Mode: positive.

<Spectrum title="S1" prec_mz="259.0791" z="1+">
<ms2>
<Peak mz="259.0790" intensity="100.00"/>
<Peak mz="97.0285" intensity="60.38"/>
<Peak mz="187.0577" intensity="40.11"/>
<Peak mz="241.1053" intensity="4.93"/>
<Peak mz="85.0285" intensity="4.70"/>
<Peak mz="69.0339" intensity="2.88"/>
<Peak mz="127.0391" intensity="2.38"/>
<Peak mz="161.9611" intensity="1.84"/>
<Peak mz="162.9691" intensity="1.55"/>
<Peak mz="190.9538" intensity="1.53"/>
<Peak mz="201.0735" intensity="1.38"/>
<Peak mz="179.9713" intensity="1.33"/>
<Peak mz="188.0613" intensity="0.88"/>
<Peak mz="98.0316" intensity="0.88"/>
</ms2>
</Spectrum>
C9H16NaO7+; most likely C9H16O7 as [M+Na]+. No structure assigned. Another ion of the same compound would help confirm this. RT = 1.1 min.
Assigned peaks: 69.0339 C4H5O+ | 85.0285 C4H5O2+ | 97.0285 C5H5O2+ | 187.0577 C6H12NaO5+ | 259.0790 C9H16NaO7+ (precursor)

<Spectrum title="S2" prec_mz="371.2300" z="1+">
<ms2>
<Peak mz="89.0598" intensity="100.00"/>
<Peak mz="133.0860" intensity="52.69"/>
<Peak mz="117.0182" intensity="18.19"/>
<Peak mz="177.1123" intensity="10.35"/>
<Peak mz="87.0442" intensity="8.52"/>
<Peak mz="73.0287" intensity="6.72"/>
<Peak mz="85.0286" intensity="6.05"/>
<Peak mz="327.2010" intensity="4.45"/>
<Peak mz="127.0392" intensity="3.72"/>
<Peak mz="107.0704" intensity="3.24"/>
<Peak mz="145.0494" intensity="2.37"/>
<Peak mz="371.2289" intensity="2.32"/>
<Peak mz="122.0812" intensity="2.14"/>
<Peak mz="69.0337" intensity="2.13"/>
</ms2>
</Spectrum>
[M+H]+ of C16H34O9, probably Octaethylene glycol, OCCOCCOCCOCCOCCOCCOCCOCCO. Class: Organooxygen compounds. RT = 1.2 min.
Chance of each structure for C16H34O9 [M+H]+: Octaethylene glycol, OCCOCCOCCOCCOCCOCCOCCOCCO: 0.72 | not listed: 0.28
Assigned peaks: 73.0287 C3H5O2+ | 85.0286 C4H5O2+ | 87.0442 C4H7O2+ | 89.0598 C4H9O2+ from *CCOCCO | 117.0182 C4H5O4+ | 177.1123 C8H17O4+ from *CCOCCOCCOCCO | 327.2010 C14H31O8+ | 371.2289 C16H35O9+ (precursor)

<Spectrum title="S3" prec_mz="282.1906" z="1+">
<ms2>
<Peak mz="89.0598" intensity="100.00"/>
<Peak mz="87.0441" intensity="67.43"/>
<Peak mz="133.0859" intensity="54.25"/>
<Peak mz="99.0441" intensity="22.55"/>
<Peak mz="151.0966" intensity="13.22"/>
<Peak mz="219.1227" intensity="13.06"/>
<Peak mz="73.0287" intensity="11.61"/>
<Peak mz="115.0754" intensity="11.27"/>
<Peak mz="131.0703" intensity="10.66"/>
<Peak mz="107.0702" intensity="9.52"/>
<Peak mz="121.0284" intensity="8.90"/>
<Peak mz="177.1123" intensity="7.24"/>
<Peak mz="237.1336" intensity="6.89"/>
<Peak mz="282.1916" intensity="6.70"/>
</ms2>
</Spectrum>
Tentative composition C12H28NO6+. RT = 1.2 min.
Assigned peaks: 73.0287 C3H5O2+ | 87.0441 C4H7O2+ | 89.0598 C4H9O2+ | 99.0441 C5H7O2+ | 107.0702 C4H11O3+ | 115.0754 C6H11O2+ | 121.0284 C7H5O2+ | 131.0703 C6H11O3+ | 151.0966 C6H15O4+ | 177.1123 C8H17O4+ | 219.1227 C10H19O5+ | 237.1336 C10H21O6+ | 282.1916 C12H28NO6+ (precursor)

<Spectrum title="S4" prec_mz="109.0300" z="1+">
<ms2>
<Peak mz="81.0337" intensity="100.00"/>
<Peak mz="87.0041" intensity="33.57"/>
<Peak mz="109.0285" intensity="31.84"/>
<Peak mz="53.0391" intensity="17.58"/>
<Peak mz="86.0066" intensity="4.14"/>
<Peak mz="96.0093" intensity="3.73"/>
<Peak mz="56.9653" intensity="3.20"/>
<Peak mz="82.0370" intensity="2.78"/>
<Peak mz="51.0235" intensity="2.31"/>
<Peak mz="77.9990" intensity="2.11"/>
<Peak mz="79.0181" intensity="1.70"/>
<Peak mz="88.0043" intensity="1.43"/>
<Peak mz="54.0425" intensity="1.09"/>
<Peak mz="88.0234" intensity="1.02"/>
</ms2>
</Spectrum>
C6H5O2+; most likely C6H4O2 as [M+H]+. No structure assigned. RT = 1.3 min.
Chance of each structure for C6H4O2 [M+H]+: 1,4-benzoquinone, O=C1C=CC(=O)C=C1: 0.30 | 1,2-Benzoquinone, O=C1C=CC=CC1=O: 0.07 | 7-oxabicyclo[2.2.1]hepta-3,5-dien-2-one, O=C1C=C2C=CC1O2: 0.04 | not listed: 0.59
Assigned peaks: 53.0391 C4H5+ | 81.0337 C5H5O+ | 109.0285 C6H5O2+ (precursor)

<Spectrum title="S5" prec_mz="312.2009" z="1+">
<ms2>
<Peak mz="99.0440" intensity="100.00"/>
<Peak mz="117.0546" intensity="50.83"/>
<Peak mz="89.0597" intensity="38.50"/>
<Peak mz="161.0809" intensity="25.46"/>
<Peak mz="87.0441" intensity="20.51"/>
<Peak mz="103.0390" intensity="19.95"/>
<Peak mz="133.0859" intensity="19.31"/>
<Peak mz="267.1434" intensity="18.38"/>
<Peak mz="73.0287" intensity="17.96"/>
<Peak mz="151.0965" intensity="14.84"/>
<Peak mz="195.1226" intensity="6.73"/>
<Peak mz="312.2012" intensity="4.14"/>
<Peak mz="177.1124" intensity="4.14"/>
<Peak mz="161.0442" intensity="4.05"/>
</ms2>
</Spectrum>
Tentative composition C13H30NO7+. RT = 1.4 min.
Assigned peaks: 73.0287 C3H5O2+ | 87.0441 C4H7O2+ | 89.0597 C4H9O2+ | 99.0440 C5H7O2+ | 103.0390 C4H7O3+ | 117.0546 C5H9O3+ | 151.0965 C6H15O4+ | 161.0442 C6H9O5+ | 161.0809 C7H13O4+ | 177.1124 C8H17O4+ | 195.1226 C8H19O5+ | 267.1434 C11H23O7+ | 312.2012 C13H30NO7+ (precursor)

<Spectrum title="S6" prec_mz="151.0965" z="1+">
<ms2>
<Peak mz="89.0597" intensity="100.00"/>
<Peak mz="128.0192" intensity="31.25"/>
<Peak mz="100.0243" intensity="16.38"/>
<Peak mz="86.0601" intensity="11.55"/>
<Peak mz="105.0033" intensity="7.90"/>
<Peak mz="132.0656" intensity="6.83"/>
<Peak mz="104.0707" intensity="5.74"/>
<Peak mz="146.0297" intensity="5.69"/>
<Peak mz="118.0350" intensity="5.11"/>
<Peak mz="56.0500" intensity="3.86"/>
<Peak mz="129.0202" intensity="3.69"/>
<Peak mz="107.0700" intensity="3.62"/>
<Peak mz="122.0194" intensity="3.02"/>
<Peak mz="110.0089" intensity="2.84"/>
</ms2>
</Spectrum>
Tentatively Triethylene glycol, OCCOCCOCCO or a related isomer (C6H14O4, [M+H]+). RT = 1.4 min.
Chance of each structure for C6H14O4 [M+H]+: Triethylene glycol, OCCOCCOCCO: 0.28 | not listed: 0.72
Assigned peaks: 89.0597 C4H9O2+

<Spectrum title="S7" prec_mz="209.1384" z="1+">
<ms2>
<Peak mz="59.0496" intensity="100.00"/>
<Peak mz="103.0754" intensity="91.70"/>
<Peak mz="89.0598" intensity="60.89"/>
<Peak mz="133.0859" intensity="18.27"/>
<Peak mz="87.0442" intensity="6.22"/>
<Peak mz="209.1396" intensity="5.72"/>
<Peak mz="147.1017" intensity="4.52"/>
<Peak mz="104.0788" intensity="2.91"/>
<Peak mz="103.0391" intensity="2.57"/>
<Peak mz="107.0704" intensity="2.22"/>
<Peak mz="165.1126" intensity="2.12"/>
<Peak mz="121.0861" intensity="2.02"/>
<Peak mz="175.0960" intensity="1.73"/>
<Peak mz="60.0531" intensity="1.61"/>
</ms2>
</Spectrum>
[M+H]+ of C9H20O5, probably COCCOCCOCCOCCO. RT = 1.4 min.
Chance of each structure for C9H20O5 [M+H]+: COCCOCCOCCOCCO: 0.82 | not listed: 0.18
Assigned peaks: 59.0496 C3H7O+ | 87.0442 C4H7O2+ | 89.0598 C4H9O2+ | 103.0754 C5H11O2+ from *CCOCCOC | 147.1017 C7H15O3+ from *CCOCCOCCOC | 209.1396 C9H21O5+ (precursor)

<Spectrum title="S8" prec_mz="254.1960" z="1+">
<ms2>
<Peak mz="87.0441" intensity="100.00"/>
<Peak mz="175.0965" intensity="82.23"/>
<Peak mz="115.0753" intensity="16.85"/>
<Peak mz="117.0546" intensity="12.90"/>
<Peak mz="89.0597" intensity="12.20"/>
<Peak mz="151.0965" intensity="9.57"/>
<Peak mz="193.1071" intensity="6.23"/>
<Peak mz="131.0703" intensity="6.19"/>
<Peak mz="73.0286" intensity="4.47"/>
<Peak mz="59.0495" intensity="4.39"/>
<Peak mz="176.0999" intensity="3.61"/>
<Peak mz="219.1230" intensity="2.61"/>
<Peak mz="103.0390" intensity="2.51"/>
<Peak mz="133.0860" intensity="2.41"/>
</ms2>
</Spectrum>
C11H28NO5+; most likely C11H24O5 as [M+NH4]+. No structure assigned. RT = 1.4 min.
Assigned peaks: 59.0495 C3H7O+ | 73.0286 C3H5O2+ | 87.0441 C4H7O2+ | 89.0597 C4H9O2+ | 115.0753 C6H11O2+ | 117.0546 C5H9O3+ | 131.0703 C6H11O3+ | 151.0965 C6H15O4+

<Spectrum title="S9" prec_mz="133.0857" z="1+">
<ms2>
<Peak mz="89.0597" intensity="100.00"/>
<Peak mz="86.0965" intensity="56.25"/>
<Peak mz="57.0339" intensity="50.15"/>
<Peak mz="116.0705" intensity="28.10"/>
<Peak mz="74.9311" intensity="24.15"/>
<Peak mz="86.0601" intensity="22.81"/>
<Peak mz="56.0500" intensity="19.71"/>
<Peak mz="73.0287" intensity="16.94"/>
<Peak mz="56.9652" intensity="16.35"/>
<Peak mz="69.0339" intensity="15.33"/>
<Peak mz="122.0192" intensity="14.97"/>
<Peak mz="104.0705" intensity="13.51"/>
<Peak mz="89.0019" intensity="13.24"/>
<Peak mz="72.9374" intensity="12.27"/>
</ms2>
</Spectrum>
Fragments with one fitting formula: 104.0705 C4H10NO2+, 89.0597 C4H9O2+, 86.0601 C4H8NO+, 73.0287 C3H5O2+, 57.0339 C3H5O+, 56.0500 C3H6N+. RT = 1.5 min

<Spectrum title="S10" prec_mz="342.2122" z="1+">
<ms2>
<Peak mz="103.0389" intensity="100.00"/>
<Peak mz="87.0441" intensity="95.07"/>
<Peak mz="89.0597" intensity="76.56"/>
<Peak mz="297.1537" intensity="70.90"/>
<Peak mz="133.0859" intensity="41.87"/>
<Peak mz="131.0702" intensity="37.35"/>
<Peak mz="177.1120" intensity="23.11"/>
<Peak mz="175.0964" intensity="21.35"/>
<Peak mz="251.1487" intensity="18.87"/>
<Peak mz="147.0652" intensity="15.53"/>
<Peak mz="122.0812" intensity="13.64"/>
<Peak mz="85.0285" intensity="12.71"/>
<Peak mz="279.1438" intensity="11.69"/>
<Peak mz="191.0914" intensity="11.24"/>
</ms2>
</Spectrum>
Tentatively CCOC(=O)COCCOCCOCCOCCOCCO or a related isomer (C14H28O8, [M+NH4]+). RT = 1.5 min.
Chance of each structure for C14H28O8 [M+NH4]+: CCOC(=O)COCCOCCOCCOCCOCCO: 0.42 | not listed: 0.58
Assigned peaks: 85.0285 C4H5O2+ | 87.0441 C4H7O2+ | 89.0597 C4H9O2+ | 103.0389 C4H7O3+ | 131.0702 C6H11O3+ | 147.0652 C6H11O4+ | 175.0964 C8H15O4+ | 177.1120 C8H17O4+ | 251.1487 C11H23O6+ | 279.1438 C12H23O7+ | 297.1537 C12H25O8+

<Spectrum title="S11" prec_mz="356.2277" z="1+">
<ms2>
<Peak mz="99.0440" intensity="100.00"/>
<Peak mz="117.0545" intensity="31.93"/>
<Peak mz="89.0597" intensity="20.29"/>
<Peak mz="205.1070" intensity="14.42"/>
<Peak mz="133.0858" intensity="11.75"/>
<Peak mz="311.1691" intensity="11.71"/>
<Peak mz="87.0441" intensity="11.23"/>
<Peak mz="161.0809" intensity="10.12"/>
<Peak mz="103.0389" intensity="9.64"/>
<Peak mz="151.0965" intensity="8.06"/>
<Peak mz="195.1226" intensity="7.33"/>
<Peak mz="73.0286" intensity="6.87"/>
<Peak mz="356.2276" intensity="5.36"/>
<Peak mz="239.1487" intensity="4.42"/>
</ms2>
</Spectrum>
C15H34NO8+; most likely C15H30O8 as [M+NH4]+. No structure assigned. This scan alone may not settle the call. RT = 1.6 min.
Chance of each structure for C15H30O8 [M+NH4]+: COCCOCCOCCOCCOCCOCCC(=O)OC: 0.33 | COCCOCCOCCOCCOCCOCCOCC=O: 0.03 | not listed: 0.64
Assigned peaks: 73.0286 C3H5O2+ | 87.0441 C4H7O2+ | 89.0597 C4H9O2+ | 99.0440 C5H7O2+ | 103.0389 C4H7O3+ | 117.0545 C5H9O3+ | 151.0965 C6H15O4+ | 161.0809 C7H13O4+ | 195.1226 C8H19O5+ | 239.1487 C10H23O6+ | 311.1691 C13H27O8+ | 356.2276 C15H34NO8+ (precursor)

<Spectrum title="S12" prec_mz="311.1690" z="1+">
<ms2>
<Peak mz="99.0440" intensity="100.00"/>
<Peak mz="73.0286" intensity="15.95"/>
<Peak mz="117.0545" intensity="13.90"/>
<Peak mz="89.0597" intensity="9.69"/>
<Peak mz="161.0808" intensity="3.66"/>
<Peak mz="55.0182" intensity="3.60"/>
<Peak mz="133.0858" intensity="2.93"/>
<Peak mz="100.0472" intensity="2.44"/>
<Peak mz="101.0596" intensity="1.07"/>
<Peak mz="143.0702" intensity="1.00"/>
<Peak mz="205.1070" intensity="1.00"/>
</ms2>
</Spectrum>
C13H27O8+; most likely C13H26O8 as [M+H]+. No structure assigned. RT = 1.7 min.
Chance of each structure for C13H26O8 [M+H]+: O=C(O)CCOCCOCCOCCOCCOCCO: 0.18 | O=C(CCOCCOCCOCCOCCO)OCCO (in silico): 0.08 | O=C(CCOCCOCCOCCO)OCCOCCO (in silico): 0.03 | not listed: 0.71
Assigned peaks: 73.0286 C3H5O2+ | 89.0597 C4H9O2+ | 99.0440 C5H7O2+ | 117.0545 C5H9O3+

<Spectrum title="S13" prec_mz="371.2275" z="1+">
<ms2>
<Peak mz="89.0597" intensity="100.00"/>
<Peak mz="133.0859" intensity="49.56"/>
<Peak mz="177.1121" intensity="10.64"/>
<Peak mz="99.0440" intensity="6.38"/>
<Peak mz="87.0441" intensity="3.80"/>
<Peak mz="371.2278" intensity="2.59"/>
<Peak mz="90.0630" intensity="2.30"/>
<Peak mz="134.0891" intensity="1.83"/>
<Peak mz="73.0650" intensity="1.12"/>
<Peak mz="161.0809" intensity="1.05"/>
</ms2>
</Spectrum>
[M+H]+ of C16H34O9, probably Octaethylene glycol, OCCOCCOCCOCCOCCOCCOCCOCCO. Class: Organooxygen compounds. RT = 1.8 min.
Chance of each structure for C16H34O9 [M+H]+: Octaethylene glycol, OCCOCCOCCOCCOCCOCCOCCOCCO: 0.73 | not listed: 0.27
Assigned peaks: 89.0597 C4H9O2+ from *CCOCCO | 99.0440 C5H7O2+ | 177.1121 C8H17O4+ from *CCOCCOCCOCCO | 371.2278 C16H35O9+ (precursor)

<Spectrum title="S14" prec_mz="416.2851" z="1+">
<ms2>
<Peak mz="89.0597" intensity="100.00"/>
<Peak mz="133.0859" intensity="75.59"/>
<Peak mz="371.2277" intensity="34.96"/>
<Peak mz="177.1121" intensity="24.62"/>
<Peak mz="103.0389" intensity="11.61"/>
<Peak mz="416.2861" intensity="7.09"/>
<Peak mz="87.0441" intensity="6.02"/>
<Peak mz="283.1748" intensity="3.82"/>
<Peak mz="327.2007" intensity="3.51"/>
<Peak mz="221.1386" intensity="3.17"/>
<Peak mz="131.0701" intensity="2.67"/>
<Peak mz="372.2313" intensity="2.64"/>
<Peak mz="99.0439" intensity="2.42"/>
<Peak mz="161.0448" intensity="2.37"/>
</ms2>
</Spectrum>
C18H42NO9+; most likely C18H38O9 as [M+NH4]+. No structure assigned. Class: Organooxygen compounds. RT = 1.8 min.
Chance of each structure for C18H38O9 [M+NH4]+: 3,6,9,12,15,18,21,24-octaoxahexacosan-1-ol, CCOCCOCCOCCOCCOCCOCCOCCOCCO: 0.41 | not listed: 0.59
Assigned peaks: 87.0441 C4H7O2+ | 89.0597 C4H9O2+ | 103.0389 C4H7O3+ | 177.1121 C8H17O4+ | 371.2277 C16H35O9+ | 416.2861 C18H42NO9+ (precursor)

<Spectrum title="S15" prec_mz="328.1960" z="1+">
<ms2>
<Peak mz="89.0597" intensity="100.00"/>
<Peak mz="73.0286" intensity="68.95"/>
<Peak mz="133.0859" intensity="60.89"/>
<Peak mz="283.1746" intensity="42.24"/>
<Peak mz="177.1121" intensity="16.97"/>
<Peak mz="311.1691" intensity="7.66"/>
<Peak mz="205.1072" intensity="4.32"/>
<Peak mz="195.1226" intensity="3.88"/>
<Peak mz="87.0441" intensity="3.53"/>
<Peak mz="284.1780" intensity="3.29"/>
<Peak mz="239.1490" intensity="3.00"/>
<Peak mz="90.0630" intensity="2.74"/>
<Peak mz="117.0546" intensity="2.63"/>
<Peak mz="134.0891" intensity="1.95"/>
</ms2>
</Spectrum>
[M+NH4]+ of C13H26O8, probably O=COCCOCCOCCOCCOCCOCCO. Class: Carboxylic acids and derivatives. RT = 1.8 min.
Chance of each structure for C13H26O8 [M+NH4]+: O=COCCOCCOCCOCCOCCOCCO: 0.75 | not listed: 0.25
Assigned peaks: 73.0286 C3H5O2+ | 89.0597 C4H9O2+ from *CCOCCO | 177.1121 C8H17O4+ from *CCOCCOCCOCCO | 283.1746 C12H27O7+ | 311.1691 C13H27O8+

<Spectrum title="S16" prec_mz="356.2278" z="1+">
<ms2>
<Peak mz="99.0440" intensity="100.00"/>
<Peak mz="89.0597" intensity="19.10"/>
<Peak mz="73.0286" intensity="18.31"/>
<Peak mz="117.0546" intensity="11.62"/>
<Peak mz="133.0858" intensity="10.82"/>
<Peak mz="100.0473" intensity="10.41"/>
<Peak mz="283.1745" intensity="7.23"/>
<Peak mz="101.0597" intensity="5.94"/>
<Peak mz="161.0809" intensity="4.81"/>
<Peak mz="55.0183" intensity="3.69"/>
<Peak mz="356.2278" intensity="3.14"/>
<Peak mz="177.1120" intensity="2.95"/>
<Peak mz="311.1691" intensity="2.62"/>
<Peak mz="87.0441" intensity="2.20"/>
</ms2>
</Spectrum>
C15H34NO8+; most likely C15H30O8 as [M+NH4]+. No structure assigned. This scan alone may not settle the call. RT = 1.8 min.
Chance of each structure for C15H30O8 [M+NH4]+: COCCOCCOCCOCCOCCOCCC(=O)OC: 0.33 | COCCOCCOCCOCCOCCOCCOCC=O: 0.03 | not listed: 0.64
Assigned peaks: 73.0286 C3H5O2+ | 89.0597 C4H9O2+ | 99.0440 C5H7O2+ | 101.0597 C5H9O2+ | 117.0546 C5H9O3+ | 161.0809 C7H13O4+ | 283.1745 C12H27O7+ | 356.2278 C15H34NO8+ (precursor)

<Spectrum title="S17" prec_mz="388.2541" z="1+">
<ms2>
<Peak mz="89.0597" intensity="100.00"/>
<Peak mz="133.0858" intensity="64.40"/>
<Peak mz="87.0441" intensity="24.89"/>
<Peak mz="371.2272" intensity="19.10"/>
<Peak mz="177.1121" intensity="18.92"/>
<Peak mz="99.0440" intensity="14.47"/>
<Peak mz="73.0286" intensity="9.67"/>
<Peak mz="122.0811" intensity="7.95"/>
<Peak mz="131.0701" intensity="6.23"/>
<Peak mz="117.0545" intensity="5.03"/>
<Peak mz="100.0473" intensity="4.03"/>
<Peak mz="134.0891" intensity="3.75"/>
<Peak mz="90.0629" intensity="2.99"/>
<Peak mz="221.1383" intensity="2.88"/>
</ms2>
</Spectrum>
[M+NH4]+ of C16H34O9, probably Octaethylene glycol, OCCOCCOCCOCCOCCOCCOCCOCCO. Class: Organooxygen compounds. RT = 1.8 min.
Chance of each structure for C16H34O9 [M+NH4]+: Octaethylene glycol, OCCOCCOCCOCCOCCOCCOCCOCCO: 0.76 | not listed: 0.24
Assigned peaks: 73.0286 C3H5O2+ | 87.0441 C4H7O2+ | 89.0597 C4H9O2+ from *CCOCCO | 99.0440 C5H7O2+ | 117.0545 C5H9O3+ | 131.0701 C6H11O3+ | 177.1121 C8H17O4+ from *CCOCCOCCOCCO | 371.2272 C16H35O9+

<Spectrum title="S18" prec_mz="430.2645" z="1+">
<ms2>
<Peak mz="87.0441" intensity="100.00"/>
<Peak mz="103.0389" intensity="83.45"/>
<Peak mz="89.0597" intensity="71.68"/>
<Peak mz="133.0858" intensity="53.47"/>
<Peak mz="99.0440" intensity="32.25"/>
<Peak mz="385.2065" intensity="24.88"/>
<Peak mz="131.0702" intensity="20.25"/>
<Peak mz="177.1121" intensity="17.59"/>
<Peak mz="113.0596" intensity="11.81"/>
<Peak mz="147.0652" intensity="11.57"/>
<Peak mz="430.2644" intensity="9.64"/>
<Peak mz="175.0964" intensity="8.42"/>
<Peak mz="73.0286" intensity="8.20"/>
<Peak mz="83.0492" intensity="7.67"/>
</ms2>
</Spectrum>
[M+NH4]+ of C18H36O10; best candidate, uncertain: CCOC(=O)COCCOCCOCCOCCOCCOCCOCCO. RT = 1.8 min.
Chance of each structure for C18H36O10 [M+NH4]+: CCOC(=O)COCCOCCOCCOCCOCCOCCOCCO: 0.66 | COC(=O)CCOCCOCCOCCOCCOCCOCCOCCO: 0.05 | not listed: 0.29
Assigned peaks: 73.0286 C3H5O2+ | 83.0492 C5H7O+ | 87.0441 C4H7O2+ | 89.0597 C4H9O2+ | 99.0440 C5H7O2+ | 103.0389 C4H7O3+ | 113.0596 C6H9O2+ | 131.0702 C6H11O3+ | 147.0652 C6H11O4+ | 175.0964 C8H15O4+ | 177.1121 C8H17O4+ | 385.2065 C16H33O10+ | 430.2644 C18H40NO10+ (precursor)

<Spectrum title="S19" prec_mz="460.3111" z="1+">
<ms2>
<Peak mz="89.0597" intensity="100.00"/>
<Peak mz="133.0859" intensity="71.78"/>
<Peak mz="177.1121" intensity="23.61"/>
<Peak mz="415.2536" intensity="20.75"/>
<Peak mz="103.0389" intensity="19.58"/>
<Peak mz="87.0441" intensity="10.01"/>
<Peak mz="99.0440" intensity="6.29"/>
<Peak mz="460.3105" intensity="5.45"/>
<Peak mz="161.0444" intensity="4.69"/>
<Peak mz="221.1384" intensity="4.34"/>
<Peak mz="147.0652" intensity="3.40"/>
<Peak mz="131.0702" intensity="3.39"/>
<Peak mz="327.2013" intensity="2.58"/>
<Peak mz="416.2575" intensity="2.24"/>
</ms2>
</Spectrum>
[M+NH4]+ of C20H42O10; best candidate, uncertain: PEG-10EO, CCOCCOCCOCCOCCOCCOCCOCCOCCOCCO. Class: Organooxygen compounds. RT = 1.9 min.
Chance of each structure for C20H42O10 [M+NH4]+: PEG-10EO, CCOCCOCCOCCOCCOCCOCCOCCOCCOCCO: 0.54 | not listed: 0.46
Assigned peaks: 87.0441 C4H7O2+ | 89.0597 C4H9O2+ | 99.0440 C5H7O2+ | 103.0389 C4H7O3+ | 161.0444 C6H9O5+ | 177.1121 C8H17O4+ | 221.1384 C10H21O5+ | 415.2536 C18H39O10+ | 460.3105 C20H46NO10+ (precursor)

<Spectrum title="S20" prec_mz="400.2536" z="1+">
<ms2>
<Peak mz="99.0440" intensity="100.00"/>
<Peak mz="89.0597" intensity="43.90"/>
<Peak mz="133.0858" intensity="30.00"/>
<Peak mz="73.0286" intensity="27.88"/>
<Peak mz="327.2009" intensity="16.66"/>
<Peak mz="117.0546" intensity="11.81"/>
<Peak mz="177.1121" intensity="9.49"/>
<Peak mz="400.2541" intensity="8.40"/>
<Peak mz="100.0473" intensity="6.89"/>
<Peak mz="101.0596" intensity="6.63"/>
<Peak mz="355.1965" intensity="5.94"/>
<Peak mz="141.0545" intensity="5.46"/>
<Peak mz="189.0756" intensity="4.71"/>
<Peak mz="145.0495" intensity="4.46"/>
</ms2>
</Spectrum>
[M+NH4]+ of C17H34O9; best candidate, uncertain: CCOC(=O)CCOCCOCCOCCOCCOCCOCCO. RT = 1.9 min.
Chance of each structure for C17H34O9 [M+NH4]+: CCOC(=O)CCOCCOCCOCCOCCOCCOCCO: 0.55 | not listed: 0.45
Assigned peaks: 73.0286 C3H5O2+ | 89.0597 C4H9O2+ | 99.0440 C5H7O2+ | 101.0596 C5H9O2+ | 117.0546 C5H9O3+ | 141.0545 C7H9O3+ | 145.0495 C6H9O4+ | 177.1121 C8H17O4+ | 189.0756 C8H13O5+ | 327.2009 C14H31O8+ | 355.1965 C15H31O9+ | 400.2541 C17H38NO9+ (precursor)

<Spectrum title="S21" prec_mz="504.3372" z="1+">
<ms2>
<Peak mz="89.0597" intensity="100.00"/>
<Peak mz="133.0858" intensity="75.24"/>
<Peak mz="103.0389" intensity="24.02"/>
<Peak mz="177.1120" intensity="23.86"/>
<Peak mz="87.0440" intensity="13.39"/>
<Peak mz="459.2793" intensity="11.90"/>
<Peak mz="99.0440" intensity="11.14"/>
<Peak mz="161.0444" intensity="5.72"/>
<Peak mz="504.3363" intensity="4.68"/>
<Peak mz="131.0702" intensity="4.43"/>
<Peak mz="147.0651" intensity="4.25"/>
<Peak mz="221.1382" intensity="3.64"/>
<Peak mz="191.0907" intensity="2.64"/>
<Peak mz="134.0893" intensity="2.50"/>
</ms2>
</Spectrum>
C22H50NO11+; most likely C22H46O11 as [M+NH4]+. No structure assigned. RT = 2.0 min.
Chance of each structure for C22H46O11 [M+NH4]+: CCOCCOCCOCCOCCOCCOCCOCCOCCOCCOCCO: 0.30 | not listed: 0.70
Assigned peaks: 87.0440 C4H7O2+ | 89.0597 C4H9O2+ | 99.0440 C5H7O2+ | 103.0389 C4H7O3+ | 131.0702 C6H11O3+ | 147.0651 C6H11O4+ | 161.0444 C6H9O5+ | 177.1120 C8H17O4+ | 459.2793 C20H43O11+ | 504.3363 C22H50NO11+ (precursor)

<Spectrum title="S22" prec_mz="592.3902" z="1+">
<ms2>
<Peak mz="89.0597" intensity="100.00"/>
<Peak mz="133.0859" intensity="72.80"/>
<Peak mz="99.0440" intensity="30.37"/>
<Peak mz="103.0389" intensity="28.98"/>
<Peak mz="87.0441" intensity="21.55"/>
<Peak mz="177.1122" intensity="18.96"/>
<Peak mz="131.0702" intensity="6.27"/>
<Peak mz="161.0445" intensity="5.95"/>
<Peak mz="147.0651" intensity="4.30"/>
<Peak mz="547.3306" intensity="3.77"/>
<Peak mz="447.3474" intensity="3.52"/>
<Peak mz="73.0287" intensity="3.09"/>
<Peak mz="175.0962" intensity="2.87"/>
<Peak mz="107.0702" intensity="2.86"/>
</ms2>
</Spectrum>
C26H58NO13+; most likely C26H54O13 as [M+NH4]+. No structure assigned. Class: Organooxygen compounds. RT = 2.1 min.
Chance of each structure for C26H54O13 [M+NH4]+: CCOCCOCCOCCOCCOCCOCCOCCOCCOCCOCCOCCOCCO: 0.16 | OCCOCCOCCOCCOCCOCCCCOCCOCCOCCOCCOCCOCCO: 0.09 | not listed: 0.75
Assigned peaks: 87.0441 C4H7O2+ | 89.0597 C4H9O2+ | 99.0440 C5H7O2+ | 103.0389 C4H7O3+ | 131.0702 C6H11O3+ | 147.0651 C6H11O4+ | 161.0445 C6H9O5+ | 177.1122 C8H17O4+

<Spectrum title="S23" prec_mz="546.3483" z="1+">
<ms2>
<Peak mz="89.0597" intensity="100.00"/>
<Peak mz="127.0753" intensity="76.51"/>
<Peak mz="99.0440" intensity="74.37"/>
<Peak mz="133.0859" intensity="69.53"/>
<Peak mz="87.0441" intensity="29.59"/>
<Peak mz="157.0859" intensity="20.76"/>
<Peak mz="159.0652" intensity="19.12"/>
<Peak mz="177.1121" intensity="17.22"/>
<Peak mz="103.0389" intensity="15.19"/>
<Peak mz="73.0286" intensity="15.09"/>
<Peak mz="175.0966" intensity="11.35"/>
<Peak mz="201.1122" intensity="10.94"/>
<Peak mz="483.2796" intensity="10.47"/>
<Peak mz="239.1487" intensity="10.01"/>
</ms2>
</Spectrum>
C24H52NO12+; most likely C24H48O12 as [M+NH4]+. No structure assigned. RT = 2.2 min.
Chance of each structure: C=COCCOCCOCCOCCOCCOCCOCCOCCOCCOCCOCCO as [M+NH4]+: 0.31 | C1COCCOCCOCCOCCOCCOCCOCCOCCOCCOCCOCCO1 as [M+NH4]+: 0.07 | NCCOCCOCCOCCOCCOCCOCCOCCOCCOCCOCCOCCO as [M+H]+: 0.05 | C=CCOCC(O)COCCOCCOCCOCCOCCOCCOCCOCCOCCO as [M+NH4]+ (in silico): 0.03 | not listed: 0.54
Assigned peaks: 73.0286 C3H5O2+ | 87.0441 C4H7O2+ | 89.0597 C4H9O2+ | 99.0440 C5H7O2+ | 103.0389 C4H7O3+ | 127.0753 C7H11O2+ | 157.0859 C8H13O3+ | 159.0652 C7H11O4+ | 175.0966 C8H15O4+ | 177.1121 C8H17O4+ | 201.1122 C10H17O4+ | 239.1487 C10H23O6+ | 483.2796 C22H43O11+

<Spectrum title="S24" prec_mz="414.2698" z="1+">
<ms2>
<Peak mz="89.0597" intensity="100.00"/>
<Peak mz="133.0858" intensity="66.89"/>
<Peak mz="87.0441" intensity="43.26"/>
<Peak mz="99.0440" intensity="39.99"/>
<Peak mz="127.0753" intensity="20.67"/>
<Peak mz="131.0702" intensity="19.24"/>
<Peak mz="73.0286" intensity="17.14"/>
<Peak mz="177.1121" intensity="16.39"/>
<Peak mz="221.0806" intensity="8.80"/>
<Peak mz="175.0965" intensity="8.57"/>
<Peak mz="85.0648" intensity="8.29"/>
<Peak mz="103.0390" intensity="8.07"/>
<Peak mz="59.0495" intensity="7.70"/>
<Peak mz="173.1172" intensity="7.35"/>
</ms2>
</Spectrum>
C18H40NO9+; most likely C18H36O9 as [M+NH4]+. No structure assigned. RT = 2.3 min.
Assigned peaks: 59.0495 C3H7O+ | 73.0286 C3H5O2+ | 85.0648 C5H9O+ | 87.0441 C4H7O2+ | 89.0597 C4H9O2+ | 99.0440 C5H7O2+ | 103.0390 C4H7O3+ | 127.0753 C7H11O2+ | 131.0702 C6H11O3+ | 173.1172 C9H17O3+ | 175.0965 C8H15O4+ | 177.1121 C8H17O4+ | 221.0806 C12H13O4+

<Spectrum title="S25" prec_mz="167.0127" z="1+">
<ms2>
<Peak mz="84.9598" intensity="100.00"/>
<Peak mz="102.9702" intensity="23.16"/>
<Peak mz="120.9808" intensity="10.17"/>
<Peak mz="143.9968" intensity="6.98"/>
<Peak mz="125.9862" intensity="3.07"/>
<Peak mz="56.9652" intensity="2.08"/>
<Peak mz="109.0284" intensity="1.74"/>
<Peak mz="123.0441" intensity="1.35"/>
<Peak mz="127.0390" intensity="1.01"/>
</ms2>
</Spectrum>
Likely calcium adduct ion: CaC5H7N2O2+. RT = 2.4 min

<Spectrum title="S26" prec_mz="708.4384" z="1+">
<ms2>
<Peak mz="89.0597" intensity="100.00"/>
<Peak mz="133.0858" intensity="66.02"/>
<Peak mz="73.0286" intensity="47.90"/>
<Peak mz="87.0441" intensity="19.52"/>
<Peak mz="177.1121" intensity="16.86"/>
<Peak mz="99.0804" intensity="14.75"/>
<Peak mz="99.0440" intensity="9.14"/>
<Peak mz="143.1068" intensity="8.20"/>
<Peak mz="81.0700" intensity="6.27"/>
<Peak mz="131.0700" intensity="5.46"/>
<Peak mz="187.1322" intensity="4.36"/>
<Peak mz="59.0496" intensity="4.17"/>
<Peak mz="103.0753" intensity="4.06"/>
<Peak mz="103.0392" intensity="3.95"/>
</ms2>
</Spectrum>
Tentative composition C31H66NO16+. This scan alone may not settle the call. RT = 2.8 min.
Assigned peaks: 59.0496 C3H7O+ | 73.0286 C3H5O2+ | 81.0700 C6H9+ | 87.0441 C4H7O2+ | 89.0597 C4H9O2+ | 99.0440 C5H7O2+ | 99.0804 C6H11O+ | 103.0753 C5H11O2+ | 131.0700 C6H11O3+ | 143.1068 C8H15O2+ | 177.1121 C8H17O4+ | 187.1322 C10H19O3+

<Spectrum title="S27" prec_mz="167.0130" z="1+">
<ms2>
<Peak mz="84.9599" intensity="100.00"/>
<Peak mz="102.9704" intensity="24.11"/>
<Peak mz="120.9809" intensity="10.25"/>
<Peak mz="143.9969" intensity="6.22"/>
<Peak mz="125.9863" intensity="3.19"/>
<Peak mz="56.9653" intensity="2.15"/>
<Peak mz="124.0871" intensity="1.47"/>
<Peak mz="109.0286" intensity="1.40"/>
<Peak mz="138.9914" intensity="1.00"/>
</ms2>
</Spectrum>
Reads as inorganic or metal-containing ion. RT = 2.8 min

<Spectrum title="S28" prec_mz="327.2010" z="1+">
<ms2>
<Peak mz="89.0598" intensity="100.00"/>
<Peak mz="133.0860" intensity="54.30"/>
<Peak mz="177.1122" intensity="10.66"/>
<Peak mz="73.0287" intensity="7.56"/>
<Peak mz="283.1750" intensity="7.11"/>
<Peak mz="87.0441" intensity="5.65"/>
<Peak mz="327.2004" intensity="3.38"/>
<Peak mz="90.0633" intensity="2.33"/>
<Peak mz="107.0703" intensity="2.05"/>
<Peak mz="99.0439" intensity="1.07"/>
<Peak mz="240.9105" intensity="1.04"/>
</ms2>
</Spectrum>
[M+H]+ of C14H30O8, probably heptaethylene glycol, OCCOCCOCCOCCOCCOCCOCCO. Class: Organooxygen compounds. RT = 2.9 min.
Chance of each structure for C14H30O8 [M+H]+: heptaethylene glycol, OCCOCCOCCOCCOCCOCCOCCO: 0.74 | not listed: 0.26
Assigned peaks: 73.0287 C3H5O2+ | 87.0441 C4H7O2+ | 89.0598 C4H9O2+ from *CCOCCO | 177.1122 C8H17O4+ from *CCOCCOCCOCCO | 283.1750 C12H27O7+ | 327.2004 C14H31O8+ (precursor)

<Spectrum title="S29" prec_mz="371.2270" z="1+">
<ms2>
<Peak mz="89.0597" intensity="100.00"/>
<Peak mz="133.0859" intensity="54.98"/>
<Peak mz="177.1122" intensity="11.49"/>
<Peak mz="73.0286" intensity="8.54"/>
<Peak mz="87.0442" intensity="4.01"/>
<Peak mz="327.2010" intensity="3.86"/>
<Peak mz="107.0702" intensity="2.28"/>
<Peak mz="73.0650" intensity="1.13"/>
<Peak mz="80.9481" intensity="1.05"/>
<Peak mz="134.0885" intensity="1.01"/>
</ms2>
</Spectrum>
[M+H]+ of C16H34O9, probably Octaethylene glycol, OCCOCCOCCOCCOCCOCCOCCOCCO. Class: Organooxygen compounds. RT = 3.2 min.
Chance of each structure for C16H34O9 [M+H]+: Octaethylene glycol, OCCOCCOCCOCCOCCOCCOCCOCCO: 0.73 | not listed: 0.27
Assigned peaks: 73.0286 C3H5O2+ | 87.0442 C4H7O2+ | 89.0597 C4H9O2+ from *CCOCCO | 177.1122 C8H17O4+ from *CCOCCOCCOCCO

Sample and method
Source given for the study: environmental samples
MS platform: Q Exactive
Study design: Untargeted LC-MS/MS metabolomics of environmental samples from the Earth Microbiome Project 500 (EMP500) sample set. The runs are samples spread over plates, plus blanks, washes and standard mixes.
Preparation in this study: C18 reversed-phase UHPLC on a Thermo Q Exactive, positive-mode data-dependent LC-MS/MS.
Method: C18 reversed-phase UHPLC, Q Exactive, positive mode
Title: EMP 500 Metabolomics
